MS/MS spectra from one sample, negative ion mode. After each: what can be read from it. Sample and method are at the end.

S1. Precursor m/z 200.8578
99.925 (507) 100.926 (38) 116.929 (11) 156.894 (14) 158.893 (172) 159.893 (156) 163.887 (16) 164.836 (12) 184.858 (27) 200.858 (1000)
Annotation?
Likely inorganic or metal-containing ion. Confidence 0.80. It comes off at 350 s. CE 30.

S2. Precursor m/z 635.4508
71.014 (276)(C3H3O2-) 83.025 (370) 89.024 (593)(C3H5O3-) 101.024 (405)(C4H5O3-) 113.024 (375)(C5H5O3-) 143.991 (315) 275.201 (291)(C18H27O2-) 277.216 (1000)(C18H29O2-) 574.481 (454) 575.486 (238)
Best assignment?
Best ion formula, uncertain: C37H63O8-. A better scan would help confirm this. Confidence 0.71. It comes off at 355 s. CE 30.

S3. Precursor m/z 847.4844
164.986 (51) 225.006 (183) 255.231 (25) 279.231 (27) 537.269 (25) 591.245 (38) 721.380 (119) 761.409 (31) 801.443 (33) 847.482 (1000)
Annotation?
Mass differences fit C2H6O to 801.443. No formula scored well. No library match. It comes off at 349 s. CE 30.

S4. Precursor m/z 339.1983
59.014 (22)(C2H3O2-) 61.988 (6) 92.928 (9) 183.011 (21)(C8H7O3S-) 256.235 (11) 258.038 (9) 279.231 (10)(C18H31O2-) 339.198 (1000)(C19H31O3S- (precursor))
Annotation?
Best ion formula, uncertain: C19H31O3S-. A better scan would help confirm this. Confidence 0.86. It comes off at 354 s. CE 30.

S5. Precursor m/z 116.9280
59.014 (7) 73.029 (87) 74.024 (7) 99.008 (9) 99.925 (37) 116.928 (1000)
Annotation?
No formula scored well. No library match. It comes off at 358 s. CE 30.

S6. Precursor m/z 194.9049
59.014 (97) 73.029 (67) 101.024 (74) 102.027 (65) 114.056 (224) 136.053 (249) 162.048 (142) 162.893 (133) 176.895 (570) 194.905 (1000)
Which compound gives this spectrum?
Likely inorganic or metal-containing ion. A better scan would help confirm this. Confidence 0.78. The spectrum may be mixed. It comes off at 354 s. CE 30.

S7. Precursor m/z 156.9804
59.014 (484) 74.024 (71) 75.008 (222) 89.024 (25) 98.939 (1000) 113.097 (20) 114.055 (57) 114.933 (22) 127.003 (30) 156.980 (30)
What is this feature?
Likely inorganic or metal-containing ion. A better scan would help confirm this. Confidence 0.78. The spectrum may be mixed. It comes off at 358 s. CE 30.

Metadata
Sample origin: Medicago sativa (alfalfa silage)
Acquired on: Thermo Orbitrap Exploris 120
Run details: material: alfalfa silage; method: negative mode; treatment: no inoculation (water spray control); factor: No inoculation; sample source: CK Silage; chromatography: Reversed phase; Phenomenex Kinetex HILIC (50 x 2.1 mm, 2.6 μm)
Title: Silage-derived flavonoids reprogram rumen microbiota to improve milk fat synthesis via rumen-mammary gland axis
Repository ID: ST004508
